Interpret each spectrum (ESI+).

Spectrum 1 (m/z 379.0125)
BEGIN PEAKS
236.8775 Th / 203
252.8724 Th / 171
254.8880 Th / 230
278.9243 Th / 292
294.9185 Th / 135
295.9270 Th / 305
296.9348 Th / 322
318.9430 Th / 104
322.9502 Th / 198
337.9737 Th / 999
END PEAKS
Likely inorganic or metal-containing ion. tR 502 s. Energy setting: 25.

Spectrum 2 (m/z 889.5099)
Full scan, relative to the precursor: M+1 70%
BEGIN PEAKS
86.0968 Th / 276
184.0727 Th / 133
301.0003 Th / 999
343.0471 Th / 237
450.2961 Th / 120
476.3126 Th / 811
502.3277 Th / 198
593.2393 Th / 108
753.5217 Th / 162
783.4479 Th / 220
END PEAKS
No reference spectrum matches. No confident formula. Fragments with one fitting formula: 86.0968 C5H12N+. tR 504 s. Energy setting: 25.

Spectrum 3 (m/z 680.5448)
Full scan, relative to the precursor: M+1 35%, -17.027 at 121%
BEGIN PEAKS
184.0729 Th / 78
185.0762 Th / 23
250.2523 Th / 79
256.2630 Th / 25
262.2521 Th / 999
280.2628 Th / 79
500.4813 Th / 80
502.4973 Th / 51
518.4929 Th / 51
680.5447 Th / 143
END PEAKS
Fragments: 518.4929 C34H64NO2+, 502.4973 C34H64NO+, 280.2628 C18H34NO+, 250.2523 C17H32N+. Composition C40H74NO7+; not identified further. tR 513 s. Energy setting: 25.

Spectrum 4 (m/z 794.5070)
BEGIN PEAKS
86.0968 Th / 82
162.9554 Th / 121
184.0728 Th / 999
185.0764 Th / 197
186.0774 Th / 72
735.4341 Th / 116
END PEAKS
[M+K]+ of C42H78NO8P; a weak lead is PE-NMe(16:0/20:3(8Z,11Z,14Z)), CCCCCC=CCC=CCC=CCCCCCCC(=O)OC(COC(=O)CCCCCCCCCCCCCCC)COP(=O)(O)OCCNC or something close to it. Likely class: Glycerophospholipids. Another ion of the same compound would help confirm this. The spectrum may be mixed. tR 513 s. Energy setting: 25.

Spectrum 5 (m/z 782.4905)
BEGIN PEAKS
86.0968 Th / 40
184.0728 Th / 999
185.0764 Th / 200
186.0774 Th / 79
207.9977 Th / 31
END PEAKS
Best ion formula, uncertain: C40H74NNaO10P+. Another ion of the same compound would help confirm this. The spectrum may be mixed. tR 514 s. Energy setting: 25.

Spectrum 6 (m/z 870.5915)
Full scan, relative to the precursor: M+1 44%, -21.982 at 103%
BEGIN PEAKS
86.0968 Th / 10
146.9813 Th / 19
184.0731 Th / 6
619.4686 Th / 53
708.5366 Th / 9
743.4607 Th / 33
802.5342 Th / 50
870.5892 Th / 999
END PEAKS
Composition C45H85NNaO13+; not identified further. Another ion of the same compound would help confirm this. tR 515 s. Energy setting: 25.

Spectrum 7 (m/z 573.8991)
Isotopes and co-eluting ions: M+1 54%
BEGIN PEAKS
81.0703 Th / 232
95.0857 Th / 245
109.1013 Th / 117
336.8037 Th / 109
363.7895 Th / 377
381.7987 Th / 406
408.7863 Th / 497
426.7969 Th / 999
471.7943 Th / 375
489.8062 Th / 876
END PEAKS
Likely inorganic or metal-containing ion. tR 516 s. Energy setting: 25.

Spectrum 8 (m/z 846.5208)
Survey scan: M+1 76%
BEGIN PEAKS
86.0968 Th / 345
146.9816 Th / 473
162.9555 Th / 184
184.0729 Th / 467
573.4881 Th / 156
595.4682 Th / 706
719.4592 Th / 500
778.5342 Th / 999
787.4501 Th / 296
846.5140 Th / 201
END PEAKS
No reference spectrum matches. No confident formula. Mass differences fit C3H9N to 787.4501. Fragments with one fitting formula: 86.0968 C5H12N+. tR 524 s. Energy setting: 25.

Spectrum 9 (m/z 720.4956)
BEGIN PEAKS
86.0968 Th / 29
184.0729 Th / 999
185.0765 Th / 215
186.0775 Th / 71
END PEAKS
Best ion formula, uncertain: C41H71NO7P+. Another ion of the same compound would help confirm this. The spectrum may be mixed. tR 525 s. Energy setting: 25.

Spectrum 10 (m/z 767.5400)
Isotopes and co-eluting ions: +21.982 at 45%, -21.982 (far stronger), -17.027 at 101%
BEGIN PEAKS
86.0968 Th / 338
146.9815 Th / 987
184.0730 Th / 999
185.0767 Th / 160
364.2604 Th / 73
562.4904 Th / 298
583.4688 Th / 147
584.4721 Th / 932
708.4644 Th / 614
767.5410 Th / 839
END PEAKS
Composition C41H78NNaO8P+; not identified further. Likely class: Glycerophospholipids. The selected precursor is its M+1 isotope peak. tR 530 s. Energy setting: 25.

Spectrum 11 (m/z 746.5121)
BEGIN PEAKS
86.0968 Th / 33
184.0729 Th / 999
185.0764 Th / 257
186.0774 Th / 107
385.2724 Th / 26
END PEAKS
Best ion formula, uncertain: C43H73NO7P+. Another ion of the same compound would help confirm this. The spectrum may be mixed. tR 532 s. Energy setting: 25.

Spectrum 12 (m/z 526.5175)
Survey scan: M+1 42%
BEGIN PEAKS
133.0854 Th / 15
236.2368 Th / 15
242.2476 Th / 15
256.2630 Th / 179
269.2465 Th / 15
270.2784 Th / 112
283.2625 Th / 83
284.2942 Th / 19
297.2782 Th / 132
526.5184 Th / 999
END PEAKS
Best ion formula, uncertain: C33H68NO3+. tR 533 s. Energy setting: 25.

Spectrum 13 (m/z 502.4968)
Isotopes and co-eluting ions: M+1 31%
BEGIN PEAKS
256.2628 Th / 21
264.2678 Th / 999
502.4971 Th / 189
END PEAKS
Composition C34H64NO+; not identified further. May be an in-source fragment. tR 537 s. Energy setting: 25.

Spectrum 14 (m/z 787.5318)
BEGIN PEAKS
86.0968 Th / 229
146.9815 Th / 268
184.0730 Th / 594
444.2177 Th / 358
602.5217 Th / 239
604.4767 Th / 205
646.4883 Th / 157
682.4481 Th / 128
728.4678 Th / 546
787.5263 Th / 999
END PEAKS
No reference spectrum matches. No confident formula. Fragments with one fitting formula: 86.0968 C5H12N+. tR 546 s. Energy setting: 25.

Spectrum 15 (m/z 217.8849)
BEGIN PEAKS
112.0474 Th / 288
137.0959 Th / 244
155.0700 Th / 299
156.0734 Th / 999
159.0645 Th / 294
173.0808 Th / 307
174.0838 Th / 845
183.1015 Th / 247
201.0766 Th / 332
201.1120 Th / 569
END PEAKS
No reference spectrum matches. No confident formula. tR 549 s. Energy setting: 25.

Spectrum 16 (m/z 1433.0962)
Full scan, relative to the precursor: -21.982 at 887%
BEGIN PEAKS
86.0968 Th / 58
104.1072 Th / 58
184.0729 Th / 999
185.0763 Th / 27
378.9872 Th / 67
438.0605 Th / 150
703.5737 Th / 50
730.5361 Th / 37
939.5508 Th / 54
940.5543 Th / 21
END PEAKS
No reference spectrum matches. No confident formula. Fragments with one fitting formula: 104.1072 C5H14NO+, 86.0968 C5H12N+. tR 549 s. Energy setting: 25.

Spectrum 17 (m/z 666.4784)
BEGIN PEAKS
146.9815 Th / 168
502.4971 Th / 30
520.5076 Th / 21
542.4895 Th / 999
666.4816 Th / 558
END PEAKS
Ion C36H70NNaO6P+, likely [M+Na]+ of C36H70NO6P; structure open. tR 551 s. Energy setting: 25.
Candidates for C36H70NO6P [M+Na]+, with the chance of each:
  CCCCCCCCCCCCCC=CC(O)C(COP1(=O)OCCO1)NC(=O)CCCCCCCCCCCCCCC (in silico) 21%
  something else 79%

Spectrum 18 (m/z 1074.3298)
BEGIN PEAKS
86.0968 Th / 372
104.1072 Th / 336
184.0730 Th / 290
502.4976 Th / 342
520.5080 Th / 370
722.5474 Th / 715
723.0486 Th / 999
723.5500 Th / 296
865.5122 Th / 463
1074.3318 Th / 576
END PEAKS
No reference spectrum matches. No confident formula. Fragments with one fitting formula: 104.1072 C5H14NO+, 86.0968 C5H12N+. tR 551 s. Energy setting: 25.

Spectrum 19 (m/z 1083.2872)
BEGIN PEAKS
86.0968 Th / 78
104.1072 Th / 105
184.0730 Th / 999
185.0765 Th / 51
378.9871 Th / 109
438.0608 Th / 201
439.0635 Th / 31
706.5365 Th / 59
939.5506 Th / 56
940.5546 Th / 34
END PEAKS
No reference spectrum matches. No confident formula. Fragments with one fitting formula: 104.1072 C5H14NO+, 86.0968 C5H12N+. tR 553 s. Energy setting: 25.

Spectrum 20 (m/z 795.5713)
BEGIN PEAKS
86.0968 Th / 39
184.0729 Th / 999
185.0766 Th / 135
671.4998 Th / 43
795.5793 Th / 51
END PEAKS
Best ion formula, uncertain: C45H81NO8P+. tR 555 s. Energy setting: 25.

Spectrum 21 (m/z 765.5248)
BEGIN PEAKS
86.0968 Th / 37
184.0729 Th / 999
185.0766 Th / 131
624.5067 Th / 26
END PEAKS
Probably PE 38:6, C43H74NO8P, as [M+H]+. The selected precursor is its M+1 isotope peak. The spectrum may be mixed. tR 556 s. Energy setting: 25.

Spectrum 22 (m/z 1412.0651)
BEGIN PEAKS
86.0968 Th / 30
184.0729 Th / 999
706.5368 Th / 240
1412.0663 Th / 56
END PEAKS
Best ion formula, uncertain: C76H153N2O16P2+. tR 557 s. Energy setting: 25.

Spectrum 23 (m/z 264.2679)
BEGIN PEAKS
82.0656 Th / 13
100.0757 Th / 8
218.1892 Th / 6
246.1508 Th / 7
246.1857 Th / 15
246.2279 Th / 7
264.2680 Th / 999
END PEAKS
Composition C18H34N+; not identified further. A better scan would help confirm this. tR 561 s. Energy setting: 25.

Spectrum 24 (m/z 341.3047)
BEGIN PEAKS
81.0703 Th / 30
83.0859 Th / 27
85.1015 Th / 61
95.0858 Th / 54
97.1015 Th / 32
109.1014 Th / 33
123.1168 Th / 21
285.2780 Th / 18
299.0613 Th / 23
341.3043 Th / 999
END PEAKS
Main product ions: 109.1014 C8H13+, 97.1015 C7H13+, 95.0858 C7H11+, 85.1015 C6H13+. Probably MG 18:0, C21H42O4, as [M+H-H2O]+. tR 562 s. Energy setting: 25.

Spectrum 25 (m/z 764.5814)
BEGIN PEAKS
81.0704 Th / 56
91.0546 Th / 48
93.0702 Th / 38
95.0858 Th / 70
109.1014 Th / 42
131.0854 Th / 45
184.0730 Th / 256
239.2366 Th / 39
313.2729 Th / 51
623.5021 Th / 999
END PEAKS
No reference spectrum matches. No confident formula. Fragments with one fitting formula: 95.0858 C7H11+, 81.0704 C6H9+. tR 564 s. Energy setting: 25.

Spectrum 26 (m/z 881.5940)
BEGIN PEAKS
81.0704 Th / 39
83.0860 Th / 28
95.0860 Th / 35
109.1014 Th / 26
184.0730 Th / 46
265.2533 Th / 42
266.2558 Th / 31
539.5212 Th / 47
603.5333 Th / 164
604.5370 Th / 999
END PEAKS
Probably PI 36:2, C45H83O13P, as [M+NH4]+. The selected precursor is its M+1 isotope peak. tR 567 s. Energy setting: 25.

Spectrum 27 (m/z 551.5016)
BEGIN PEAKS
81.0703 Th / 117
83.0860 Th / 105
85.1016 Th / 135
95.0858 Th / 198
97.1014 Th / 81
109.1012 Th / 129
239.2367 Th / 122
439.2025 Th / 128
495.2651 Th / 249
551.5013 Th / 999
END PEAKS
Composition C35H67O4+; not identified further. Likely class: Glycerolipids. tR 569 s. Energy setting: 25.

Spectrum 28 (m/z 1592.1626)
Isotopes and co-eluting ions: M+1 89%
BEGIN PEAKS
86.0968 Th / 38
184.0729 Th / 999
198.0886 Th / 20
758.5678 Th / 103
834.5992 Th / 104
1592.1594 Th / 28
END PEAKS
Best ion formula, uncertain: C90H165N2O16P2+. tR 574 s. Energy setting: 25.

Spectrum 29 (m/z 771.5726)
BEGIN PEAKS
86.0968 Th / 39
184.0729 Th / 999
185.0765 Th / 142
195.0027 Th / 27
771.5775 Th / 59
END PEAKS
Composition C43H81NO8P+; not identified further. Likely class: Glycerophospholipids. The selected precursor is its M+1 isotope peak. tR 576 s. Energy setting: 25.

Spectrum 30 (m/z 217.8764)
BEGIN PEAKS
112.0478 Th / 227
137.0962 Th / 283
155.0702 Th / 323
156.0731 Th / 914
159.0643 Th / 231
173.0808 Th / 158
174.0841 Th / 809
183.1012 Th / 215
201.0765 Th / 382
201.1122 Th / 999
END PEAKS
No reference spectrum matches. No confident formula. tR 579 s. Energy setting: 25.

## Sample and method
Sample origin: Homo sapiens
Acquired on: ABI Sciex 6600 TripleTOF
Study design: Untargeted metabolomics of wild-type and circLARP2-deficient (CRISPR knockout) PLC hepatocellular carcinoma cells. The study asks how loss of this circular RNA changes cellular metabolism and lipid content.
Material: Cultured cells
Genotype: circLARP2 knockout
Strain: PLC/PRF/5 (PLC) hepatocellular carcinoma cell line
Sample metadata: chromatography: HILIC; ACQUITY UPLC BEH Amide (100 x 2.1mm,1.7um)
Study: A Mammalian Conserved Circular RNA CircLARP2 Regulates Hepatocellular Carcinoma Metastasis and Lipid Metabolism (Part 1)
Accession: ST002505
